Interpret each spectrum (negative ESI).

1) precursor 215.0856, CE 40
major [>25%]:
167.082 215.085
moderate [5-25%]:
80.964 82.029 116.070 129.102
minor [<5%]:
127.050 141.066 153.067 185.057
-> Ion formula probably C9H15N2O2S-. May be an in-source fragment. Estimated probability 0.51. RT 157 s.
Fragment ions: 82.029 C4H4NO-; 116.070 C5H10NO2- (C4H5NS lost); 127.050 C5H7N2O2- (C4H8S lost); 129.102 C6H13N2O- (C3H2OS lost); 141.066 C6H9N2O2- (C3H6S lost); 167.082 C8H11N2O2- (CH4S lost); 215.085 C9H15N2O2S- precursor

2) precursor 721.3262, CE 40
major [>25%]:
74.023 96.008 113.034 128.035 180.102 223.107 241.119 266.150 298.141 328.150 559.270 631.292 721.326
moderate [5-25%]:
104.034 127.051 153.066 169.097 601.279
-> Precursor loses C6H10O5 to 559.270. Fragments with one fitting formula: 128.035 C5H6NO3-, 104.034 C3H6NO3-, 74.023 C2H4NO2-. RT 158 s.

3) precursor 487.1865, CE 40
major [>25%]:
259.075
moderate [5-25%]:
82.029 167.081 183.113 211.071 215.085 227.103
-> Formula candidates: C28H27N2O6-, score 0.21; C20H31N4O8S-, score 0.21. RT 158 s.

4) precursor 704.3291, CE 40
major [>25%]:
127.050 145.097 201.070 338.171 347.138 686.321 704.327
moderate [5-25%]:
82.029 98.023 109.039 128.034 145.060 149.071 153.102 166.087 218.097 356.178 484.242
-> Formula candidates: C39H47FN3O8-, score 0.89. The first would be C39H48FN3O8 as [M-H]-. If C39H47FN3O8-: peaks explained: 686.321 C39H45FN3O7-, 145.097 C6H13N2O2-, 145.060 C5H9N2O3-, 109.039 C5H5N2O-, 98.023 C4H4NO2-. RT 158 s.

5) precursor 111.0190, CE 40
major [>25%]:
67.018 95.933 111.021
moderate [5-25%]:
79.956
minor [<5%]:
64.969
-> Likely inorganic or metal-containing ion. Estimated probability 0.80. RT 157 s.

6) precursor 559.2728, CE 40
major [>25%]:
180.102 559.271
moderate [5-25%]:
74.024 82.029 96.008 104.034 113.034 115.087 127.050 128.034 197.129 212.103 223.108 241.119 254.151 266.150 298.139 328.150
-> Fragments with one fitting formula: 128.034 C5H6NO3-, 115.087 C5H11N2O-, 104.034 C3H6NO3-, 96.008 C4H2NO2-, 74.024 C2H4NO2-. RT 158 s.

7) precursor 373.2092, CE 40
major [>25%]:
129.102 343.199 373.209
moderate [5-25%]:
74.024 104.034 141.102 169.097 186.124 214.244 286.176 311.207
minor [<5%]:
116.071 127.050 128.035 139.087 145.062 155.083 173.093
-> Ion C16H29N4O6-, likely [M-H]- of C16H30N4O6; structure open. Estimated probability 0.82. RT 158 s.
Fragment ions: 74.024 C2H4NO2-; 104.034 C3H6NO3-; 116.071 C5H10NO2-; 127.050 C5H7N2O2-; 128.035 C5H6NO3-; 129.102 C6H13N2O-; 139.087 C7H11N2O-; 141.102 C7H13N2O-; 145.062 C5H9N2O3-; 169.097 C8H13N2O2-; 173.093 C7H13N2O3-; 186.124 C8H16N3O2-; 311.207 C15H27N4O3- (CH2O3 lost); 373.209 C16H29N4O6- precursor

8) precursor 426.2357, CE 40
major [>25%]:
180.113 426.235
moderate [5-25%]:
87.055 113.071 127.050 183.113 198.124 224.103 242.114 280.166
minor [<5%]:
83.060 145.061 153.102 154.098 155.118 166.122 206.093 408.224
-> Composition C19H32N5O6-; not identified further. Class: Polypeptides. A better scan would help confirm this. Estimated probability 0.98. RT 158 s.
Fragment ions: 83.060 C4H7N2-; 87.055 C3H7N2O-; 113.071 C5H9N2O-; 127.050 C5H7N2O2-; 145.061 C5H9N2O3-; 153.102 C8H13N2O-; 154.098 C7H12N3O-; 155.118 C8H15N2O-; 166.122 C10H16NO-; 180.113 C9H14N3O-; 183.113 C9H15N2O2-; 198.124 C9H16N3O2-; 206.093 C10H12N3O2-; 224.103 C10H14N3O3-; 408.224 C19H30N5O5- (H2O lost); 426.235 C19H32N5O6- precursor
